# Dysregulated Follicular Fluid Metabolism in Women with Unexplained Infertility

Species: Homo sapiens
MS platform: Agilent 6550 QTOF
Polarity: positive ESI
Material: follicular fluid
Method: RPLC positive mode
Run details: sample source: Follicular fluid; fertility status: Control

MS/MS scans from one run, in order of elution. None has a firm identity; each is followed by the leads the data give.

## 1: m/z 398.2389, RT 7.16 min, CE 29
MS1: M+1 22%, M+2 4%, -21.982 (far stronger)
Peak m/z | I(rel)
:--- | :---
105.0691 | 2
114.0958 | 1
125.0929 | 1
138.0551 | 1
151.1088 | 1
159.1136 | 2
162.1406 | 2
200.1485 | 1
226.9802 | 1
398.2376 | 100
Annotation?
Composition C21H33N3NaO3+; not identified further. This ion alone may not settle the call.

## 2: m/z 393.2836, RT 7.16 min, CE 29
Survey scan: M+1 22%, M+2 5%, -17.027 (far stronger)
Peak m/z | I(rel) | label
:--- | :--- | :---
175.0147 | 3 | 
209.1272 | 3 | 
275.1720 | 8 | 
292.2003 | 9 | C16H26N3O2+ (loss of C5H11NO)
293.1831 | 14 | C16H25N2O3+ (loss of C5H12N2)
302.1825 | 13 | 
376.2574 | 100 | C21H34N3O3+ (loss of NH3)
377.2595 | 36 | 
What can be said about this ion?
C21H37N4O3+; most likely C21H33N3O3 as [M+NH4]+. No structure assigned. Likely class: Benzene and substituted derivatives.
Ranked candidates for C21H33N3O3 [M+NH4]+: CC(C)(C)C(=O)Nc1cc(NC(=O)C(C)(C)C)cc(NC(=O)C(C)(C)C)c1 (54%) | N-[3,5-bis(2-methylbutanoylamino)phenyl]-2-methylbutanamide, CCC(C)C(=O)Nc1cc(NC(=O)C(C)CC)cc(NC(=O)C(C)CC)c1 (5%) | something else (41%)

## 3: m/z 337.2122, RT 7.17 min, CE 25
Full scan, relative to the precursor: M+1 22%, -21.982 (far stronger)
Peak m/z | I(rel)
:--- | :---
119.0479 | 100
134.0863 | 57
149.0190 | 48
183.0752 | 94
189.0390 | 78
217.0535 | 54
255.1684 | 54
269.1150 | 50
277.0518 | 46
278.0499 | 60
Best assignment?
Composition C21H30NaO2+; not identified further. This ion alone may not settle the call.

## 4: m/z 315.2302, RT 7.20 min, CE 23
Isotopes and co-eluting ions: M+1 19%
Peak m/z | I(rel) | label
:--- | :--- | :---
109.0645 | 100 | C7H9O+
123.0796 | 9 | C8H11O+ (loss of C13H20O)
163.1098 | 4 | 
255.2063 | 3 | 
297.2199 | 6 | 
315.2301 | 7 | C21H31O2+ precursor
What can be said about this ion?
Tentatively progesterone, CC(=O)C1CCC2C3CCC4=CC(=O)CCC4(C)C3CCC12C (C21H30O2, [M+H]+). Likely class: Steroids and steroid derivatives.
Ranked candidates for C21H30O2 [M+H]+: progesterone, CC(=O)C1CCC2C3CCC4=CC(=O)CCC4(C)C3CCC12C (59%) | C=C1CCC(O)CC1=CC=C1CCCC2(C)C(C(C)=O)CCC12 (8%) | CC(=O)C1CCC2C1CCC1(C)C2CCC2=CC(=O)CCC21C (7%) | CC(C)C12CCC3C(CCC4=CC(=O)CCC43C)C1CCC2=O (4%) | something else (22%)

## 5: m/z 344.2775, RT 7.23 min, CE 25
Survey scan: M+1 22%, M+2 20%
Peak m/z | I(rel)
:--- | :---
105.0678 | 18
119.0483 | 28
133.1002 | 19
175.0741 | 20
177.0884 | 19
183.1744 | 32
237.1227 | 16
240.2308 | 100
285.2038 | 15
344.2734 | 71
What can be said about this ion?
Losses from the precursor: C3H9N to 285.2038. Fragments with one fitting formula: 133.1002 C10H13+.

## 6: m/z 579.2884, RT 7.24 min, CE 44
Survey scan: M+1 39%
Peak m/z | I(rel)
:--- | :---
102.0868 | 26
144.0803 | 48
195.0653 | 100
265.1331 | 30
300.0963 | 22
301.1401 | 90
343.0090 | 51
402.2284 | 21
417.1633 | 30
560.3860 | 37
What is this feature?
Tentative composition C32H44NaO8+. This scan alone may not settle the call.

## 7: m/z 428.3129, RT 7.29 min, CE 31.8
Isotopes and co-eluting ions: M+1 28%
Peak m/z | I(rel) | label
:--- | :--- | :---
133.0641 | 9 | C9H9O+
150.1262 | 7 | C10H16N+
164.1416 | 36 | C11H18N+
210.1462 | 26 | C12H20NO2+
222.1468 | 28 | C13H20NO2+
246.8856 | 11 | 
382.3080 | 19 | C26H40NO+ (loss of CH2O2)
383.3107 | 8 | 
426.2963 | 9 | 
428.3134 | 100 | C27H42NO3+ precursor
Annotation?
Tentative composition C27H42NO3+.

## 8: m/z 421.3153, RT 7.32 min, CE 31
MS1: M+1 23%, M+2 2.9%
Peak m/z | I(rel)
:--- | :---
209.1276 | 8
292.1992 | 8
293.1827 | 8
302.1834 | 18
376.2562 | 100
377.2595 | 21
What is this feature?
Losses from the precursor: C2H7N to 376.2562. Candidate ion formulas, none certain: C23H41N4O3+ (score 0.21, explains 45%).

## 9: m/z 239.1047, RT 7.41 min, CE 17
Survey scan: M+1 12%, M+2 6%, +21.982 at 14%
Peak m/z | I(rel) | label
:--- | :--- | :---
112.0980 | 7 | 
128.0944 | 9 | 
131.1168 | 45 | C6H15N2O+ (piece *N1CCN(CCO)CC1)
143.0843 | 3 | 
143.1156 | 5 | 
152.0358 | 12 | C4H10NO3S+ (loss of C4H9NO)
181.1017 | 4 | 
183.1137 | 5 | 
197.1311 | 5 | 
239.1042 | 100 | C8H19N2O4S+ precursor
Annotation?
[M+H]+ of C8H18N2O4S, probably 4-(2-Hydroxyethyl)-1-piperazineethanesulfonic acid, O=S(=O)(O)CCN1CCN(CCO)CC1. Likely class: Diazinanes. This scan alone may not settle the call.
Ranked candidates for C8H18N2O4S [M+H]+: 4-(2-Hydroxyethyl)-1-piperazineethanesulfonic acid, O=S(=O)(O)CCN1CCN(CCO)CC1 (75%) | something else (25%)

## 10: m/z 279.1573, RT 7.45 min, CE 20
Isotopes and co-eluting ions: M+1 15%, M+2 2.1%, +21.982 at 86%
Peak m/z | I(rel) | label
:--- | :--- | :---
149.0227 | 100 | C8H5O3+ (loss of C8H18O)
150.0254 | 4 | 
Annotation?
C16H23O4+; most likely C16H22O4 as [M+H]+. No structure assigned. Likely class: Benzene and substituted derivatives.
Ranked candidates for C16H22O4 [M+H]+: Dibutyl phthalate, CCCCOC(=O)c1ccccc1C(=O)OCCCC (36%) | Diisobutyl phthalate, CC(C)COC(=O)c1ccccc1C(=O)OCC(C)C (3%) | something else (61%)

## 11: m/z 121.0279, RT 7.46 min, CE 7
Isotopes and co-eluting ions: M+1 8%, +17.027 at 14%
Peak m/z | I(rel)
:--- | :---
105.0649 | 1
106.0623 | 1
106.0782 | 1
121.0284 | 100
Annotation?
Tentative composition C7H5O2+. This scan alone may not settle the call.

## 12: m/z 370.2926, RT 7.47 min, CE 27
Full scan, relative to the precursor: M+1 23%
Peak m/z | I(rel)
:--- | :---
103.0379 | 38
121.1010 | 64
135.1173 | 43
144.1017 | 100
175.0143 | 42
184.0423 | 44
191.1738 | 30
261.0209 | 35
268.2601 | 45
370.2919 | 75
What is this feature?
Tentative composition C21H40NO4+. Some main peaks are unassigned, so the spectrum may be mixed.

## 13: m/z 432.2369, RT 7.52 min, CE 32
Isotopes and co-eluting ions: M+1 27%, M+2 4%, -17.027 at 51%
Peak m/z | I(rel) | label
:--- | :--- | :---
105.0689 | 100 | C8H9+
106.0726 | 13 | 
119.0479 | 15 | C8H7O+
119.0849 | 18 | C9H11+
121.0630 | 21 | C8H9O+
129.0536 | 12 | C6H9O3+
135.0775 | 12 | 
135.1144 | 17 | 
147.1159 | 15 | C11H15+
175.0121 | 15 | 
What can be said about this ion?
Tentative composition C24H34NO6+. This scan alone may not settle the call.

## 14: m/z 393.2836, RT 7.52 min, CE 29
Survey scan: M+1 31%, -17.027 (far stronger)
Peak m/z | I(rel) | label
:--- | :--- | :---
209.1280 | 4 | 
292.2018 | 10 | C18H28O3+•
293.1835 | 11 | C16H25N2O3+ (loss of C5H12N2)
302.1840 | 15 | 
376.2570 | 100 | C21H34N3O3+ (loss of NH3)
377.2606 | 20 | 
Best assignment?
C21H37N4O3+; most likely C21H33N3O3 as [M+NH4]+. No structure assigned. Likely class: Benzene and substituted derivatives.
Ranked candidates for C21H33N3O3 [M+NH4]+: CC(C)(C)C(=O)Nc1cc(NC(=O)C(C)(C)C)cc(NC(=O)C(C)(C)C)c1 (54%) | N-[3,5-bis(2-methylbutanoylamino)phenyl]-2-methylbutanamide, CCC(C)C(=O)Nc1cc(NC(=O)C(C)CC)cc(NC(=O)C(C)CC)c1 (5%) | something else (41%)

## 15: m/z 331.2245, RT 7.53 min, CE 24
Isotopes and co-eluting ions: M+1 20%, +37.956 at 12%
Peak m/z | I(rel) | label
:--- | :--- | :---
107.0851 | 14 | C8H11+
109.0640 | 100 | C7H9O+
109.1010 | 12 | C8H13+
119.0861 | 13 | 
123.0790 | 10 | C8H11O+
131.0836 | 10 | C10H11+
177.1255 | 10 | C12H17O+ (loss of C9H14O2)
211.1453 | 11 | 
253.1949 | 11 | 
331.2232 | 12 | C21H31O3+ precursor
What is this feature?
[M+H]+ of C21H30O3; probably hydroxyprogesterone, CC(=O)C1(O)CCC2C3CCC4=CC(=O)CCC4(C)C3CCC21C or a near isomer. Likely class: Steroids and steroid derivatives.
Ranked candidates for C21H30O3 [M+H]+: hydroxyprogesterone, CC(=O)C1(O)CCC2C3CCC4=CC(=O)CCC4(C)C3CCC21C (46%) | 21-hydroxyprogesterone64-85-7, CC12CCC(=O)C=C1CCC1C2CCC2(C)C(C(=O)CO)CCC12 (12%) | 16alpha-hydroxyprogesterone, CC(=O)C1C(O)CC2C3CCC4=CC(=O)CCC4(C)C3CCC21C (10%) | CCC12CCC3C4CCC(=O)C=C4CCC3C1CCC2C(=O)CO (7%) | CC(=O)C1(O)CC(C)C2C3CCC4=CC(=O)CCC4C3CCC21C (5%) | something else (20%)

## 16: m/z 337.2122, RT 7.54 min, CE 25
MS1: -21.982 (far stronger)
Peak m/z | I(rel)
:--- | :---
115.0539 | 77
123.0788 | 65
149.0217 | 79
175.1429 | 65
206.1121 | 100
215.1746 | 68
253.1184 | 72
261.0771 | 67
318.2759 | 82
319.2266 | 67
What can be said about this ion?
Composition C21H30NaO2+; not identified further. This ion alone may not settle the call. Some main peaks are unassigned, so the spectrum may be mixed.

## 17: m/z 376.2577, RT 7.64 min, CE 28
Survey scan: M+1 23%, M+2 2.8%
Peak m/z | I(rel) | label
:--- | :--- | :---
125.0694 | 9 | C6H9N2O+
209.1261 | 17 | C11H17N2O2+ (loss of C10H17NO)
210.1107 | 5 | C11H16NO3+ (loss of C10H18N2)
218.1270 | 6 | C12H16N3O+ (loss of C9H18O2)
275.1732 | 12 | C16H23N2O2+ (loss of C5H11NO)
292.1993 | 29 | C16H26N3O2+ (loss of C5H8O)
293.1861 | 24 | C19H23N3+•
302.1849 | 27 | C19H26O3+•
303.1839 | 7 | 
376.2579 | 100 | C21H34N3O3+ precursor
What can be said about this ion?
Tentatively CC(C)(C)C(=O)Nc1cc(NC(=O)C(C)(C)C)cc(NC(=O)C(C)(C)C)c1 (C21H33N3O3, [M+H]+). Likely class: Benzene and substituted derivatives.
Ranked candidates for C21H33N3O3 [M+H]+: CC(C)(C)C(=O)Nc1cc(NC(=O)C(C)(C)C)cc(NC(=O)C(C)(C)C)c1 (52%) | something else (48%)

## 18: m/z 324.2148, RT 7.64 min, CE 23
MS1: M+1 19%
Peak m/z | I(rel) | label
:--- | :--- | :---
107.0833 | 8 | 
149.0220 | 100 | C8H5O3+ (loss of C10H25NO)
150.0265 | 6 | 
201.0686 | 5 | 
217.0997 | 4 | 
218.1066 | 5 | 
223.1450 | 5 | 
233.0507 | 8 | 
253.1293 | 7 | 
295.1885 | 6 | C17H27O4+ (loss of CH3N)
Which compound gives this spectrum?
Tentative composition C18H30NO4+. Likely class: Benzene and substituted derivatives.

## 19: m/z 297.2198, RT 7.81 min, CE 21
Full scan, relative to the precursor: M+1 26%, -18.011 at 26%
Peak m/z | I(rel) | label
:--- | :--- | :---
107.0848 | 100 | C8H11+ (loss of C13H18O)
109.1005 | 76 | C8H13+ (loss of C13H16O)
121.1007 | 31 | C9H13+ (loss of C12H16O)
135.1158 | 36 | C10H15+ (loss of C11H14O)
159.1148 | 44 | C12H15+ (loss of C9H14O)
163.1103 | 40 | C11H15O+ (loss of C10H14)
239.1770 | 37 | C18H23+ (loss of C3H6O)
241.1564 | 38 | C17H21O+ (loss of C4H8)
279.2119 | 45 | 
297.2185 | 97 | C21H29O+ precursor
Best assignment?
Tentative composition C21H29O+.

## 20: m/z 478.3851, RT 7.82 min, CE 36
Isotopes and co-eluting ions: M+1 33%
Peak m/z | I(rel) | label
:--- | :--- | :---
102.1259 | 25 | C6H16N+
105.0694 | 23 | C8H9+
114.0921 | 15 | 
121.0738 | 14 | 
133.0635 | 100 | C9H9O+
134.0661 | 26 | 
151.0745 | 13 | C9H11O2+
190.0636 | 15 | 
215.1023 | 14 | 
233.1872 | 19 | C16H25O+
What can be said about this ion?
Tentative composition C29H52NO4+. This scan alone may not settle the call.
Ranked candidates for C29H48O4 [M+NH4]+: Lexacalcitol, C=C1C(=CC=C2CCCC3(C)C2CCC3C(C)OCCCC(O)(CC)CC)CC(O)CC1O (17%) | something else (83%)

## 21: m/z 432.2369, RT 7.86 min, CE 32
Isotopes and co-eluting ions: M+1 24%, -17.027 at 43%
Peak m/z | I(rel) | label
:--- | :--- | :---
105.0688 | 100 | C8H9+
109.0649 | 27 | 
117.0681 | 11 | C9H9+
119.0860 | 13 | 
121.0631 | 38 | C8H9O+
121.0816 | 9 | 
129.0541 | 11 | C6H9O3+
134.1024 | 7 | 
139.1130 | 7 | 
331.1342 | 8 | 
What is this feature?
Tentative composition C24H34NO6+. This scan alone may not settle the call.

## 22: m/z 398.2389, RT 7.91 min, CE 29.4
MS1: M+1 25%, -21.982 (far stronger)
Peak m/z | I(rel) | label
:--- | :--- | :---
111.0733 | 3 | 
114.0922 | 4 | 
119.0853 | 3 | C9H11+
121.0975 | 4 | 
133.0978 | 4 | 
157.0967 | 3 | 
159.1150 | 4 | C12H15+
162.9462 | 3 | 
173.1314 | 5 | C13H17+
398.2376 | 100 | C21H33N3NaO3+ precursor
What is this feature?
Tentatively CC(C)(C)C(=O)Nc1cc(NC(=O)C(C)(C)C)cc(NC(=O)C(C)(C)C)c1 (C21H33N3O3, [M+Na]+). This ion alone may not settle the call.

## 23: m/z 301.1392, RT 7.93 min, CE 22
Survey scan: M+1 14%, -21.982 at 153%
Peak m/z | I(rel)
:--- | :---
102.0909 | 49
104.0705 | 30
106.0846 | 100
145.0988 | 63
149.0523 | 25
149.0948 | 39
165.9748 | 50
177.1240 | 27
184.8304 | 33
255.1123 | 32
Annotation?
Fragments with one fitting formula: 149.0948 C10H13O+, 102.0909 C5H12NO+.

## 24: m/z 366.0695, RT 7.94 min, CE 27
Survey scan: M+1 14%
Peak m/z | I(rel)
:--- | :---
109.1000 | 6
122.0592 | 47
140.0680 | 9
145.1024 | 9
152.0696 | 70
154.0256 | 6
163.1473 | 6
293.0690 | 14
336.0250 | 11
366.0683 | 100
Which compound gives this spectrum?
Tentatively Pantoprazole, COc1ccnc(CS(=O)c2nc3cc(OC(F)F)ccc3[nH]2)c1OC (C16H15F2N3O4S, [M+H-H2O]+). Likely class: Benzimidazoles.
Ranked candidates for C16H15F2N3O4S [M+H-H2O]+: Pantoprazole, COc1ccnc(CS(=O)c2nc3cc(OC(F)F)ccc3[nH]2)c1OC (58%) | something else (42%)

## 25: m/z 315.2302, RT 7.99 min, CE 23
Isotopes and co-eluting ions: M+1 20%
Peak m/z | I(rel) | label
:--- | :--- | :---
105.0687 | 4 | C8H9+
106.0840 | 4 | 
109.0645 | 100 | C7H9O+
110.0673 | 8 | 
123.0800 | 12 | C8H11O+ (loss of C13H20O)
137.0948 | 4 | 
147.1161 | 7 | C11H15+ (loss of C10H16O2)
279.2081 | 4 | C21H27+ (loss of 2 H2O)
297.2180 | 10 | C21H29O+ (loss of H2O)
315.2300 | 12 | C21H31O2+ precursor
Annotation?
Tentatively progesterone, CC(=O)C1CCC2C3CCC4=CC(=O)CCC4(C)C3CCC12C (C21H30O2, [M+H]+).
Ranked candidates for C21H30O2 [M+H]+: progesterone, CC(=O)C1CCC2C3CCC4=CC(=O)CCC4(C)C3CCC12C (58%) | C=C1CCC(O)CC1=CC=C1CCCC2(C)C(C(C)=O)CCC12 (8%) | CC(=O)C1CCC2C1CCC1(C)C2CCC2=CC(=O)CCC21C (7%) | CC(C)C12CCC3C(CCC4=CC(=O)CCC43C)C1CCC2=O (4%) | something else (23%)

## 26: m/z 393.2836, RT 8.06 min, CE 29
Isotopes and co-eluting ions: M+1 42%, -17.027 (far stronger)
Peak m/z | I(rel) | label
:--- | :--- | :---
107.0840 | 3 | 
209.1273 | 6 | C11H17N2O2+ (loss of C10H20N2O)
275.1750 | 4 | 
292.2009 | 8 | 
293.1831 | 9 | C16H25N2O3+ (loss of C5H12N2)
293.2039 | 4 | 
302.1836 | 22 | 
303.1854 | 6 | 
376.2565 | 100 | C21H34N3O3+ (loss of NH3)
377.2588 | 27 | 
What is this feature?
C21H37N4O3+; most likely C21H33N3O3 as [M+NH4]+. No structure assigned. Likely class: Benzene and substituted derivatives.
Ranked candidates for C21H33N3O3 [M+NH4]+: CC(C)(C)C(=O)Nc1cc(NC(=O)C(C)(C)C)cc(NC(=O)C(C)(C)C)c1 (53%) | N-[3,5-bis(2-methylbutanoylamino)phenyl]-2-methylbutanamide, CCC(C)C(=O)Nc1cc(NC(=O)C(C)CC)cc(NC(=O)C(C)CC)c1 (5%) | something else (42%)

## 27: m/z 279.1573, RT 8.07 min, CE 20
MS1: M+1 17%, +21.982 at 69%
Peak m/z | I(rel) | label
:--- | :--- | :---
109.1003 | 4 | C8H13+ (loss of C8H10O4)
149.0222 | 100 | C8H5O3+ (loss of C8H18O)
150.0254 | 3 | 
201.0446 | 9 | 
What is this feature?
[M+H]+ of C16H22O4; a weak lead is Dibutyl phthalate, CCCCOC(=O)c1ccccc1C(=O)OCCCC or something close to it. Likely class: Benzene and substituted derivatives.
Ranked candidates for C16H22O4 [M+H]+: Dibutyl phthalate, CCCCOC(=O)c1ccccc1C(=O)OCCCC (51%) | Diisobutyl phthalate, CC(C)COC(=O)c1ccccc1C(=O)OCC(C)C (7%) | MEHP, CCCCC(CC)COC(=O)c1ccccc1C(=O)O (5%) | something else (37%)

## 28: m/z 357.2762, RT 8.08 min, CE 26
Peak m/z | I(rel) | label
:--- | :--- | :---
107.0856 | 43 | C8H11+
109.0641 | 100 | C7H9O+
109.1003 | 69 | C8H13+
131.0841 | 38 | C10H11+
133.0996 | 46 | C10H13+
149.1314 | 51 | C11H17+
161.1292 | 48 | 
201.1620 | 39 | C15H21+ (loss of C9H16O2)
215.1776 | 58 | C16H23+ (loss of C8H14O2)
315.2273 | 59 | 
Best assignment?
Tentative composition C24H37O2+.

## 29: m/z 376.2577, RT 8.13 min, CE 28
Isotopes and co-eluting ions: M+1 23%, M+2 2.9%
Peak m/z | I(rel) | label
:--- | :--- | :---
125.0708 | 5 | C6H9N2O+
209.1260 | 24 | C11H17N2O2+ (loss of C10H17NO)
218.1273 | 10 | C12H16N3O+ (loss of C9H18O2)
219.1112 | 4 | C12H15N2O2+ (loss of C9H19NO)
275.1752 | 10 | 
292.2010 | 23 | C18H28O3+•
293.1840 | 29 | C16H25N2O3+ (loss of C5H9N)
294.1877 | 4 | 
302.1848 | 37 | 
376.2576 | 100 | C21H34N3O3+ precursor
Best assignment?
Tentatively CC(C)(C)C(=O)Nc1cc(NC(=O)C(C)(C)C)cc(NC(=O)C(C)(C)C)c1 (C21H33N3O3, [M+H]+). Likely class: Benzene and substituted derivatives.
Ranked candidates for C21H33N3O3 [M+H]+: CC(C)(C)C(=O)Nc1cc(NC(=O)C(C)(C)C)cc(NC(=O)C(C)(C)C)c1 (51%) | something else (49%)

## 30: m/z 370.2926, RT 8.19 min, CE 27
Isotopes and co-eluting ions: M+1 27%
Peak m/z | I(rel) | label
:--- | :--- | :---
109.1004 | 17 | C8H13+
112.1218 | 12 | 
122.0573 | 18 | 
135.1153 | 16 | C10H15+
145.0999 | 21 | C11H13+
177.0575 | 14 | 
187.1459 | 12 | C14H19+ (loss of C7H21NO4)
233.1494 | 11 | 
266.9980 | 14 | 
268.2610 | 100 | C17H34NO+ (loss of C4H6O3)
Identity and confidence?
Tentative composition C21H40NO4+. This scan alone may not settle the call.

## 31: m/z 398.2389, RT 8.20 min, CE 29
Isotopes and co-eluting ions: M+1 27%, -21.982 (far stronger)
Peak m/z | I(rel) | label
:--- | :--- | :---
107.0854 | 8 | C8H11+
109.1001 | 6 | C8H13+
121.0999 | 5 | C9H13+
147.1173 | 7 | 
151.1095 | 7 | C8H13N3+•
159.1152 | 6 | C12H15+
173.1305 | 4 | C13H17+
211.1428 | 4 | C11H19N2O2+ (loss of C10H14NNaO)
253.1911 | 7 | 
398.2387 | 100 | C21H33N3NaO3+ precursor
Annotation?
Tentatively CC(C)(C)C(=O)Nc1cc(NC(=O)C(C)(C)C)cc(NC(=O)C(C)(C)C)c1 (C21H33N3O3, [M+Na]+). This ion alone may not settle the call.

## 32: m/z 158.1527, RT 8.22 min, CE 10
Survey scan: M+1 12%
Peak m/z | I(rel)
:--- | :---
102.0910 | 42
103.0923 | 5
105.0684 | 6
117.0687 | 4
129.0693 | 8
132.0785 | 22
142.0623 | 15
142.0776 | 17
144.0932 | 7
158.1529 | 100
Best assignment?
Tentative composition C9H20NO+. The call may need more than this one scan.

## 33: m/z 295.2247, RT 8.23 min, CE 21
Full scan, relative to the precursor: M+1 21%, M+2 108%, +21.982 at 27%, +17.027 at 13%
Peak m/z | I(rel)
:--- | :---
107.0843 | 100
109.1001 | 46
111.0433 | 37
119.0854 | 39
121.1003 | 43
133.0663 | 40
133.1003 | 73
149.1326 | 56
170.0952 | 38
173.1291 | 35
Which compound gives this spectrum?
Composition C18H31O3+; not identified further.

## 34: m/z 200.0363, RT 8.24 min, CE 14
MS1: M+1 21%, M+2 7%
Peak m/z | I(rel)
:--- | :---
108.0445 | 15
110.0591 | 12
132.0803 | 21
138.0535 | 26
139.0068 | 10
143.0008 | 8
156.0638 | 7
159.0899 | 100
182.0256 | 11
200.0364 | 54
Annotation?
Composition C8H10NO3S+; not identified further. This scan alone may not settle the call.
